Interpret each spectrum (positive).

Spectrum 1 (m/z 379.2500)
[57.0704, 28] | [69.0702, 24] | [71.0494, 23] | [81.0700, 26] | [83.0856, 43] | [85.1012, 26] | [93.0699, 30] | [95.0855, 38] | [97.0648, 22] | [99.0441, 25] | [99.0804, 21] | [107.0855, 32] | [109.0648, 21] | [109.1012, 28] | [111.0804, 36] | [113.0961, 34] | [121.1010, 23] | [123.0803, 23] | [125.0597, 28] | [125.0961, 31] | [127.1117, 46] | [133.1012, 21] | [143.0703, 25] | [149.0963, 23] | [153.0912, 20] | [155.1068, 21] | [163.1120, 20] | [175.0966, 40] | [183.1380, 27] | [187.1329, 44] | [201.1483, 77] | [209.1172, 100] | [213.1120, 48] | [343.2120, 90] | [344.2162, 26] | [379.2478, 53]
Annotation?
Ion formula probably C22H35O5+. Confidence 0.79. Eluted at 209 s.
Peaks:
  379.2478: precursor
  213.1120: C11H17O4+
  209.1172: C12H17O3+
  201.1483: C11H21O3+
  187.1329: C10H19O3+
  183.1380: C11H19O2+
  175.0966: C8H15O4+
  163.1120: C11H15O+
  155.1068: C9H15O2+
  153.0912: C9H13O2+
  143.0703: C7H11O3+
  127.1117: C8H15O+
  125.0597: C7H9O2+
  113.0961: C7H13O+
  111.0804: C7H11O+
  109.1012: C8H13+
  109.0648: C7H9O+
  107.0855: C8H11+
  99.0804: C6H11O+
  99.0441: C5H7O2+
  97.0648: C6H9O+
  95.0855: C7H11+
  93.0699: C7H9+
  85.1012: C6H13+
  83.0856: C6H11+
  81.0700: C6H9+
  71.0494: C4H7O+
  69.0702: C5H9+
  57.0704: C4H9+

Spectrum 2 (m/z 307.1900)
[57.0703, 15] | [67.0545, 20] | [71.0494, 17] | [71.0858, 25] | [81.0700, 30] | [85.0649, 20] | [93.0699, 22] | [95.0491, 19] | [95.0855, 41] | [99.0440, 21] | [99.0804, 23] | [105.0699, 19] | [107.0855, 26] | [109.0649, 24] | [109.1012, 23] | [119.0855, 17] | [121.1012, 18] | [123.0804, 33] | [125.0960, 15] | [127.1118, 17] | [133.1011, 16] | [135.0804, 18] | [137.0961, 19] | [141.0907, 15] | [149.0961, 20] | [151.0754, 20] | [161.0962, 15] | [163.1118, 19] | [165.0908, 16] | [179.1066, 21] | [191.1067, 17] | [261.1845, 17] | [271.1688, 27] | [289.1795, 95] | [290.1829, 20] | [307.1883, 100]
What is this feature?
Composition C18H27O4+; not identified further. This scan alone may not settle the call. Confidence 0.96. Eluted at 212 s.
Peaks:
  307.1883: precursor
  289.1795: C18H25O3+
  271.1688: C18H23O2+
  261.1845: C17H25O2+
  191.1067: C12H15O2+
  179.1066: C11H15O2+
  165.0908: C10H13O2+
  163.1118: C11H15O+
  161.0962: C11H13O+
  151.0754: C9H11O2+
  141.0907: C8H13O2+
  137.0961: C9H13O+
  127.1118: C8H15O+
  119.0855: C9H11+
  109.1012: C8H13+
  109.0649: C7H9O+
  107.0855: C8H11+
  105.0699: C8H9+
  99.0804: C6H11O+
  99.0440: C5H7O2+
  95.0855: C7H11+
  95.0491: C6H7O+
  93.0699: C7H9+
  85.0649: C5H9O+
  81.0700: C6H9+
  71.0858: C5H11+
  71.0494: C4H7O+
  67.0545: C5H7+
  57.0703: C4H9+

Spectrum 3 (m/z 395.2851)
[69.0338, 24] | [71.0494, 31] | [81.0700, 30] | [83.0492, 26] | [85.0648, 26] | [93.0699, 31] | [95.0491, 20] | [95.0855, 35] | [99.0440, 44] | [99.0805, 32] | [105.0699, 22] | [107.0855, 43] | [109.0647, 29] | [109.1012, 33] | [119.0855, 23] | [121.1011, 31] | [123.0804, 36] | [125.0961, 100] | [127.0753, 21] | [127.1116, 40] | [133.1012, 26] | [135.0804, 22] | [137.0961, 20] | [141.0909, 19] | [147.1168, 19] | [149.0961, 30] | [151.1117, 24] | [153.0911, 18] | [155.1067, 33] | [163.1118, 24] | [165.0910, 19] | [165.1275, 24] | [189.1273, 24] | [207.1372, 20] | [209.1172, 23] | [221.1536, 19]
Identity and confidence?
Low-mass fragments fit 147.1168 C11H15+, 119.0855 C9H11+, 109.1012 C8H13+, 107.0855 C8H11+, 105.0699 C8H9+, 95.0855 C7H11+, 93.0699 C7H9+, 81.0700 C6H9+. No confident formula. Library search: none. Eluted at 212 s.

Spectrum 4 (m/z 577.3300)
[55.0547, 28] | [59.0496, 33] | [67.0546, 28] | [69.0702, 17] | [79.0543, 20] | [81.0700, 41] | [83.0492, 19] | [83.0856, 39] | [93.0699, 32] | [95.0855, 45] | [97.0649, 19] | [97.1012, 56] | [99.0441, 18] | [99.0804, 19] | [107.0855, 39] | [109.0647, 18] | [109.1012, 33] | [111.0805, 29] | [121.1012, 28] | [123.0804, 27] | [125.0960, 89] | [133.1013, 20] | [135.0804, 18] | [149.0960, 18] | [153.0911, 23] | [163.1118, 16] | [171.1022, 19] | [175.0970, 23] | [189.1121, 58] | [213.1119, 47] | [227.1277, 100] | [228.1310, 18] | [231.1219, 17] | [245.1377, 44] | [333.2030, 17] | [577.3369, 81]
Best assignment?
Ion formula probably C30H50NaO9+. This ion alone may not settle the call. Confidence 0.69. Eluted at 217 s.
Peaks:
  577.3369: precursor
  227.1277: C12H19O4+
  213.1119: C11H17O4+
  189.1121: C9H17O4+
  175.0970: C8H15O4+
  171.1022: C9H15O3+
  163.1118: C11H15O+
  153.0911: C9H13O2+
  111.0805: C7H11O+
  109.1012: C8H13+
  109.0647: C7H9O+
  107.0855: C8H11+
  99.0804: C6H11O+
  99.0441: C5H7O2+
  97.1012: C7H13+
  97.0649: C6H9O+
  95.0855: C7H11+
  93.0699: C7H9+
  83.0856: C6H11+
  83.0492: C5H7O+
  81.0700: C6H9+
  79.0543: C6H7+
  69.0702: C5H9+
  67.0546: C5H7+
  59.0496: C3H7O+
  55.0547: C4H7+

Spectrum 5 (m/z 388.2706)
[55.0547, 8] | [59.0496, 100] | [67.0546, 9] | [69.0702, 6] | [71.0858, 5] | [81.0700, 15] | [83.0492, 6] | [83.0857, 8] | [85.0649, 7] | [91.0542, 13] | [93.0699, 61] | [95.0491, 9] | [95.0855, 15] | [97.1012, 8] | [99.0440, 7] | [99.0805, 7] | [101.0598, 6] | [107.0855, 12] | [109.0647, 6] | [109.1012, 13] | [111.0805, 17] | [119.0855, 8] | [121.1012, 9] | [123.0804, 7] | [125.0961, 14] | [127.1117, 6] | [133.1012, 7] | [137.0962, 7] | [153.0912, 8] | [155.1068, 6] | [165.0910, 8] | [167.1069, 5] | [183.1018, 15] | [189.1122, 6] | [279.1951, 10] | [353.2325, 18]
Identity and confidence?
C20H38NO6+; most likely C20H34O6 as [M+NH4]+. No structure assigned. Confidence 0.86. Eluted at 218 s.
Peaks:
  353.2325: C20H33O5+
  279.1951: C17H27O3+
  189.1122: C9H17O4+
  183.1018: C10H15O3+
  167.1069: C10H15O2+
  165.0910: C10H13O2+
  155.1068: C9H15O2+
  153.0912: C9H13O2+
  137.0962: C9H13O+
  127.1117: C8H15O+
  119.0855: C9H11+
  111.0805: C7H11O+
  109.1012: C8H13+
  109.0647: C7H9O+
  107.0855: C8H11+
  101.0598: C5H9O2+
  99.0805: C6H11O+
  99.0440: C5H7O2+
  97.1012: C7H13+
  95.0855: C7H11+
  95.0491: C6H7O+
  93.0699: C7H9+
  91.0542: C7H7+
  85.0649: C5H9O+
  83.0857: C6H11+
  83.0492: C5H7O+
  81.0700: C6H9+
  71.0858: C5H11+
  69.0702: C5H9+
  67.0546: C5H7+
  59.0496: C3H7O+
  55.0547: C4H7+

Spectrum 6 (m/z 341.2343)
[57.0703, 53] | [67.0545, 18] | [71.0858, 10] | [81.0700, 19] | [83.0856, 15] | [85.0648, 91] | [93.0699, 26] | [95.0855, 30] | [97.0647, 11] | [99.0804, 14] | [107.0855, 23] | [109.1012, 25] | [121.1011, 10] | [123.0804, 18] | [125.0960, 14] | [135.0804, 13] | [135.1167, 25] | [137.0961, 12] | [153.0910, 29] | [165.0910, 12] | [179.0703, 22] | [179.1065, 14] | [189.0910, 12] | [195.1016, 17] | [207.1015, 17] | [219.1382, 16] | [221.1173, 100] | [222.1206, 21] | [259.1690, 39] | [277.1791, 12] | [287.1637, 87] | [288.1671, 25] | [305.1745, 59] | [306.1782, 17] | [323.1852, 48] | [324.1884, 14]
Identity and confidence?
Composition C19H33O5+; not identified further. This scan alone may not settle the call. Confidence 0.93. Eluted at 218 s.
Peaks:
  277.1791: C17H25O3+
  259.1690: C17H23O2+
  195.1016: C11H15O3+
  179.1065: C11H15O2+
  179.0703: C10H11O3+
  165.0910: C10H13O2+
  153.0910: C9H13O2+
  137.0961: C9H13O+
  135.1167: C10H15+
  109.1012: C8H13+
  107.0855: C8H11+
  99.0804: C6H11O+
  97.0647: C6H9O+
  95.0855: C7H11+
  93.0699: C7H9+
  85.0648: C5H9O+
  83.0856: C6H11+
  81.0700: C6H9+
  71.0858: C5H11+
  67.0545: C5H7+
  57.0703: C4H9+

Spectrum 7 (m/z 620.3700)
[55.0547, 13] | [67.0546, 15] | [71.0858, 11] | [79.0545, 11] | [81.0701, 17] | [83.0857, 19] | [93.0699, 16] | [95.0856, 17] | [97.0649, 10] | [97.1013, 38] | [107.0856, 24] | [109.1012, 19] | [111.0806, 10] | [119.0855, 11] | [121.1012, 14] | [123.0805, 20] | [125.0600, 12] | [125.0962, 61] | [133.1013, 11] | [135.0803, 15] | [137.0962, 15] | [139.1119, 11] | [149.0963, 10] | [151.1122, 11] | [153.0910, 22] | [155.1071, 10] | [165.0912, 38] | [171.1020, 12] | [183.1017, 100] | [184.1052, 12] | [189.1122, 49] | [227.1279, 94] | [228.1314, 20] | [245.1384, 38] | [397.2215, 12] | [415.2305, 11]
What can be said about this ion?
Ion formula probably C30H54NO12+. This scan alone may not settle the call. Confidence 0.52. Eluted at 223 s.
Peaks:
  415.2305: C21H35O8+
  397.2215: C21H33O7+
  245.1384: C12H21O5+
  227.1279: C12H19O4+
  189.1122: C9H17O4+
  183.1017: C10H15O3+
  171.1020: C9H15O3+
  165.0912: C10H13O2+
  155.1071: C9H15O2+
  153.0910: C9H13O2+
  151.1122: C10H15O+
  139.1119: C9H15O+
  137.0962: C9H13O+
  125.0600: C7H9O2+
  119.0855: C9H11+
  111.0806: C7H11O+
  109.1012: C8H13+
  107.0856: C8H11+
  97.1013: C7H13+
  97.0649: C6H9O+
  95.0856: C7H11+
  93.0699: C7H9+
  83.0857: C6H11+
  81.0701: C6H9+
  79.0545: C6H7+
  71.0858: C5H11+
  67.0546: C5H7+
  55.0547: C4H7+

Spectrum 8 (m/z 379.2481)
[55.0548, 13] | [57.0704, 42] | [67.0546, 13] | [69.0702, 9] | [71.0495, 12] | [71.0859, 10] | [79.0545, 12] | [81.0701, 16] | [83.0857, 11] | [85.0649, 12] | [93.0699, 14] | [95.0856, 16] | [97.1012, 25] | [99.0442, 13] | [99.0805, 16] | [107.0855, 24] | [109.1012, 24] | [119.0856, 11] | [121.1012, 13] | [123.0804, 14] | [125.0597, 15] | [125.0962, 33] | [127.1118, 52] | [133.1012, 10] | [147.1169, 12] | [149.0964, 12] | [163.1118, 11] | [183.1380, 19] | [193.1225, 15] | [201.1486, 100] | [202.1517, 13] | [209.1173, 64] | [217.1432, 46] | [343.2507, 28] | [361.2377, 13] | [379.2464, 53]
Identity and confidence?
C22H35O5+; most likely C22H34O5 as [M+H]+. No structure assigned. Confidence 0.84. Eluted at 225 s.
Peaks:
  379.2464: precursor
  361.2377: C22H33O4+
  217.1432: C11H21O4+
  209.1173: C12H17O3+
  201.1486: C11H21O3+
  193.1225: C12H17O2+
  183.1380: C11H19O2+
  163.1118: C11H15O+
  147.1169: C11H15+
  127.1118: C8H15O+
  125.0597: C7H9O2+
  119.0856: C9H11+
  109.1012: C8H13+
  107.0855: C8H11+
  99.0805: C6H11O+
  99.0442: C5H7O2+
  97.1012: C7H13+
  95.0856: C7H11+
  93.0699: C7H9+
  85.0649: C5H9O+
  83.0857: C6H11+
  81.0701: C6H9+
  79.0545: C6H7+
  71.0859: C5H11+
  71.0495: C4H7O+
  69.0702: C5H9+
  67.0546: C5H7+
  57.0704: C4H9+
  55.0548: C4H7+

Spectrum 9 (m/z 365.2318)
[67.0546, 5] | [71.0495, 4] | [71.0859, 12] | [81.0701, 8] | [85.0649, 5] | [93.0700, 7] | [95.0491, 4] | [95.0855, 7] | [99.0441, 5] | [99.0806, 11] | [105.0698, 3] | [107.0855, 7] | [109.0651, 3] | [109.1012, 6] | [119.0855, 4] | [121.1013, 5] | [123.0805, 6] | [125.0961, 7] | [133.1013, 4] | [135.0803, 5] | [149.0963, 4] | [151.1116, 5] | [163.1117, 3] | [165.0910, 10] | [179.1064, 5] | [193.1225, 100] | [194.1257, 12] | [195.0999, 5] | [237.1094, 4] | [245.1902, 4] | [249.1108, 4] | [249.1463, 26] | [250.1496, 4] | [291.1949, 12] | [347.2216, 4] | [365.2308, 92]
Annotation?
Ion formula probably C21H33O5+. This scan alone may not settle the call. Confidence 0.86. Eluted at 226 s.
Peaks:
  365.2308: precursor
  291.1949: C18H27O3+
  249.1463: C15H21O3+
  195.0999: C11H15O3+
  193.1225: C12H17O2+
  179.1064: C11H15O2+
  165.0910: C10H13O2+
  151.1116: C10H15O+
  119.0855: C9H11+
  109.1012: C8H13+
  107.0855: C8H11+
  99.0806: C6H11O+
  99.0441: C5H7O2+
  95.0855: C7H11+
  93.0700: C7H9+
  85.0649: C5H9O+
  81.0701: C6H9+
  71.0859: C5H11+
  67.0546: C5H7+

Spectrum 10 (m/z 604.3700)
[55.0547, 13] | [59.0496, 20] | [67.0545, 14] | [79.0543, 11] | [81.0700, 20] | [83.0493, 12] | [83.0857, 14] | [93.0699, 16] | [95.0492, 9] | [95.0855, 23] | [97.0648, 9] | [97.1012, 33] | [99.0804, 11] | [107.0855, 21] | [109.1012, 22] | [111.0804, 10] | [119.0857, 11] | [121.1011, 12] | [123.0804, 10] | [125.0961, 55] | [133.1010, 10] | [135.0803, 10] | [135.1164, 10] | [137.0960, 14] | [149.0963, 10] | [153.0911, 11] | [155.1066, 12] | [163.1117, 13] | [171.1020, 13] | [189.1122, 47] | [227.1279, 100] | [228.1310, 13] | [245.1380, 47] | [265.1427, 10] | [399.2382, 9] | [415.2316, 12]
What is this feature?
Ion formula probably C30H54NO11+. Eluted at 236 s.
Peaks:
  415.2316: C21H35O8+
  399.2382: C21H35O7+
  265.1427: C15H21O4+
  245.1380: C12H21O5+
  227.1279: C12H19O4+
  189.1122: C9H17O4+
  171.1020: C9H15O3+
  163.1117: C11H15O+
  155.1066: C9H15O2+
  153.0911: C9H13O2+
  137.0960: C9H13O+
  135.1164: C10H15+
  119.0857: C9H11+
  111.0804: C7H11O+
  109.1012: C8H13+
  107.0855: C8H11+
  99.0804: C6H11O+
  97.1012: C7H13+
  97.0648: C6H9O+
  95.0855: C7H11+
  95.0492: C6H7O+
  93.0699: C7H9+
  83.0857: C6H11+
  83.0493: C5H7O+
  81.0700: C6H9+
  79.0543: C6H7+
  67.0545: C5H7+
  59.0496: C3H7O+
  55.0547: C4H7+

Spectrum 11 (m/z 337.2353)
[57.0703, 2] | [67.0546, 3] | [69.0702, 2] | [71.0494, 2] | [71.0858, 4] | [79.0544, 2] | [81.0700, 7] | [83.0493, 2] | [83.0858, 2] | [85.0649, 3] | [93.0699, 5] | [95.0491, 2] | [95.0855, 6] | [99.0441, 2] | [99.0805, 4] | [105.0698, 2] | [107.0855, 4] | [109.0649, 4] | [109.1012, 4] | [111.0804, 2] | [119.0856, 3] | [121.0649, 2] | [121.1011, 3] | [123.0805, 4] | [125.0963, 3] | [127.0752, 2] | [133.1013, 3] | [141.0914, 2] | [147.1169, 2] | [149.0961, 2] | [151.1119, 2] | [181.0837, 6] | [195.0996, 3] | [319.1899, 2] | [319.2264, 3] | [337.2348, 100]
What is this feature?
C20H33O4+; most likely C20H32O4 as [M+H]+. No structure assigned. This scan alone may not settle the call. Confidence 0.79. Eluted at 236 s.
Peaks:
  337.2348: precursor
  319.2264: C20H31O3+
  151.1119: C10H15O+
  147.1169: C11H15+
  141.0914: C8H13O2+
  127.0752: C7H11O2+
  121.0649: C8H9O+
  119.0856: C9H11+
  111.0804: C7H11O+
  109.1012: C8H13+
  109.0649: C7H9O+
  107.0855: C8H11+
  105.0698: C8H9+
  99.0805: C6H11O+
  99.0441: C5H7O2+
  95.0855: C7H11+
  95.0491: C6H7O+
  93.0699: C7H9+
  85.0649: C5H9O+
  83.0858: C6H11+
  83.0493: C5H7O+
  81.0700: C6H9+
  79.0544: C6H7+
  71.0858: C5H11+
  71.0494: C4H7O+
  69.0702: C5H9+
  67.0546: C5H7+
  57.0703: C4H9+

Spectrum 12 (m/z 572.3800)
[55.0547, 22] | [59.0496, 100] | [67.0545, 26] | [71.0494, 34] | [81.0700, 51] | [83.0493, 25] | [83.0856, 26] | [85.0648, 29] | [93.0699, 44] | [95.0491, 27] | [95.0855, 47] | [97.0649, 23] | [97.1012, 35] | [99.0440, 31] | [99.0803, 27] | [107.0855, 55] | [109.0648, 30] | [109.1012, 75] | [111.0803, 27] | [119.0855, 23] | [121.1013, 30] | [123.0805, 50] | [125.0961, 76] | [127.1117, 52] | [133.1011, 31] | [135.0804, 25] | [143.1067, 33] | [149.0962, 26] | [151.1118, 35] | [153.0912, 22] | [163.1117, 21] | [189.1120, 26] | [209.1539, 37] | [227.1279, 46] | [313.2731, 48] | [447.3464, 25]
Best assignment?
Ion formula probably C30H54NO9+. This ion alone may not settle the call. Confidence 0.71. Eluted at 239 s.
Peaks:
  447.3464: C28H47O4+
  313.2731: C19H37O3+
  227.1279: C12H19O4+
  209.1539: C13H21O2+
  189.1120: C9H17O4+
  163.1117: C11H15O+
  153.0912: C9H13O2+
  151.1118: C10H15O+
  143.1067: C8H15O2+
  127.1117: C8H15O+
  119.0855: C9H11+
  111.0803: C7H11O+
  109.1012: C8H13+
  109.0648: C7H9O+
  107.0855: C8H11+
  99.0803: C6H11O+
  99.0440: C5H7O2+
  97.1012: C7H13+
  97.0649: C6H9O+
  95.0855: C7H11+
  95.0491: C6H7O+
  93.0699: C7H9+
  85.0648: C5H9O+
  83.0856: C6H11+
  83.0493: C5H7O+
  81.0700: C6H9+
  71.0494: C4H7O+
  67.0545: C5H7+
  59.0496: C3H7O+
  55.0547: C4H7+

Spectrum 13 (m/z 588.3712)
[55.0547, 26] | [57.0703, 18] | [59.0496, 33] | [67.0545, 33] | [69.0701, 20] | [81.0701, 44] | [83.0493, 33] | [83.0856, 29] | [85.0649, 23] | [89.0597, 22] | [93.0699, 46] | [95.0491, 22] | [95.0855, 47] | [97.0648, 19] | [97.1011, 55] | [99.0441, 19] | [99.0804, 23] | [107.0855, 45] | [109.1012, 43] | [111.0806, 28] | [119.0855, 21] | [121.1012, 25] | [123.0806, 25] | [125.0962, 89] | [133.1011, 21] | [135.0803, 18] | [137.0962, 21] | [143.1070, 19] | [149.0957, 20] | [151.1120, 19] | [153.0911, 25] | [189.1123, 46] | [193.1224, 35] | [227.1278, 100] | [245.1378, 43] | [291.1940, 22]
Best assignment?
C30H54NO10+; most likely C30H50O10 as [M+NH4]+. No structure assigned. Confidence 0.85. Eluted at 247 s.
Peaks:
  291.1940: C18H27O3+
  245.1378: C12H21O5+
  227.1278: C12H19O4+
  193.1224: C12H17O2+
  189.1123: C9H17O4+
  153.0911: C9H13O2+
  151.1120: C10H15O+
  143.1070: C8H15O2+
  137.0962: C9H13O+
  119.0855: C9H11+
  111.0806: C7H11O+
  109.1012: C8H13+
  107.0855: C8H11+
  99.0804: C6H11O+
  99.0441: C5H7O2+
  97.1011: C7H13+
  97.0648: C6H9O+
  95.0855: C7H11+
  95.0491: C6H7O+
  93.0699: C7H9+
  89.0597: C4H9O2+
  85.0649: C5H9O+
  83.0856: C6H11+
  83.0493: C5H7O+
  81.0701: C6H9+
  69.0701: C5H9+
  67.0545: C5H7+
  59.0496: C3H7O+
  57.0703: C4H9+
  55.0547: C4H7+

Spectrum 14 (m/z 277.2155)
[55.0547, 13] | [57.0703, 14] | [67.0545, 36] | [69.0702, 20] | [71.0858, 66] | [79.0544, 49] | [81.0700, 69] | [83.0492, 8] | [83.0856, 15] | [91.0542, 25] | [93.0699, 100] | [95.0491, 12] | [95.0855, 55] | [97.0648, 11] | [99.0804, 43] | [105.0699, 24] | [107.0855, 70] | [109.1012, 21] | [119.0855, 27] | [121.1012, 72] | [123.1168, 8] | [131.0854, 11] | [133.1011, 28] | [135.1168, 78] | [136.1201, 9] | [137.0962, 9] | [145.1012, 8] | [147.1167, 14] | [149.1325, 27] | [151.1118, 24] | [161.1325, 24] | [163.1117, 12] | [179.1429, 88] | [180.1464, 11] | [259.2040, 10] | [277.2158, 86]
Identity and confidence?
Ion formula probably C16H30NaO2+. This ion alone may not settle the call. Confidence 0.83. Eluted at 251 s.
Peaks:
  277.2158: precursor
  259.2040: C16H28NaO+
  179.1429: C12H19O+
  151.1118: C10H15O+
  149.1325: C11H17+
  147.1167: C11H15+
  137.0962: C9H13O+
  135.1168: C10H15+
  123.1168: C9H15+
  119.0855: C9H11+
  109.1012: C8H13+
  107.0855: C8H11+
  105.0699: C8H9+
  99.0804: C6H11O+
  97.0648: C6H9O+
  95.0855: C7H11+
  95.0491: C6H7O+
  93.0699: C7H9+
  91.0542: C7H7+
  83.0856: C6H11+
  83.0492: C5H7O+
  81.0700: C6H9+
  79.0544: C6H7+
  71.0858: C5H11+
  69.0702: C5H9+
  67.0545: C5H7+
  57.0703: C4H9+
  55.0547: C4H7+

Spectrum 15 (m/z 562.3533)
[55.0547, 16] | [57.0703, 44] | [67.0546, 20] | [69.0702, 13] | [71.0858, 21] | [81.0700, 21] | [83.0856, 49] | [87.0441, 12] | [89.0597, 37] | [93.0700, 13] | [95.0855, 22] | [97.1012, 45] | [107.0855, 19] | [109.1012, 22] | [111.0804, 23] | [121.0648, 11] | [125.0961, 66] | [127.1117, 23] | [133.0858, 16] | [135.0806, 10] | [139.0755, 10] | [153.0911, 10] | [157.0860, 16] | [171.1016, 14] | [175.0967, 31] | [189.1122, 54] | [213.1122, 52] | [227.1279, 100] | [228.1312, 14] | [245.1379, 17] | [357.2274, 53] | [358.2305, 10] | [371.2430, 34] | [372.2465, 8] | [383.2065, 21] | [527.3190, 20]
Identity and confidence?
Ion formula probably C28H52NO10+. Eluted at 251 s.
Peaks:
  527.3190: C28H47O9+
  371.2430: C20H35O6+
  357.2274: C19H33O6+
  245.1379: C12H21O5+
  227.1279: C12H19O4+
  213.1122: C11H17O4+
  189.1122: C9H17O4+
  175.0967: C8H15O4+
  171.1016: C9H15O3+
  157.0860: C8H13O3+
  153.0911: C9H13O2+
  139.0755: C8H11O2+
  127.1117: C8H15O+
  121.0648: C8H9O+
  111.0804: C7H11O+
  109.1012: C8H13+
  107.0855: C8H11+
  97.1012: C7H13+
  95.0855: C7H11+
  93.0700: C7H9+
  89.0597: C4H9O2+
  87.0441: C4H7O2+
  83.0856: C6H11+
  81.0700: C6H9+
  71.0858: C5H11+
  69.0702: C5H9+
  67.0546: C5H7+
  57.0703: C4H9+
  55.0547: C4H7+

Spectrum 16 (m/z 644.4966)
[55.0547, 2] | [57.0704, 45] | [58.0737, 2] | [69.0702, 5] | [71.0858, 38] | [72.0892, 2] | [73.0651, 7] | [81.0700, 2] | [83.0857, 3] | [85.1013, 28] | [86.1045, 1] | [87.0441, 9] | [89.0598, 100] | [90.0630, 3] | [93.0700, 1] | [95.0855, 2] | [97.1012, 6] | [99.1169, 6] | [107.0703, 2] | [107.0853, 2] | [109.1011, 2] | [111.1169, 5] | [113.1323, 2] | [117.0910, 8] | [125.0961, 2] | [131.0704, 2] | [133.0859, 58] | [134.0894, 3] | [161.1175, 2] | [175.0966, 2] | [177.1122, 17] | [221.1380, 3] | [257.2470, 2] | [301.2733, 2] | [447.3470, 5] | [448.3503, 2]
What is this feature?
Tentatively CCCCCCCCCCCCOCCOCCOCCOCCOCCOCCOCCOCCOCCOCCO or a related isomer (C32H66O11, [M+NH4]+). Likely class: Organooxygen compounds. Confidence 0.54. Eluted at 260 s.
Structure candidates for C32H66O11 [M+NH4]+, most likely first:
  CCCCCCCCCCCCOCCOCCOCCOCCOCCOCCOCCOCCOCCOCCO 0.54
  none of these 0.46
Peaks:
  177.1122: C8H17O4+
  117.0910: C6H13O2+
  111.1169: C8H15+
  99.1169: C7H15+
  97.1012: C7H13+
  89.0598: C4H9O2+
  87.0441: C4H7O2+
  85.1013: C6H13+
  73.0651: C4H9O+
  71.0858: C5H11+
  69.0702: C5H9+
  57.0704: C4H9+

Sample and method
Organism or sample type: Homo sapiens
MS platform: Q Exactive
Run details: time: day 3; method: C18 reverse phase, positive ESI, Q Exactive; material: oral cavity swab; extract: ethanol-water (9:1)
Repository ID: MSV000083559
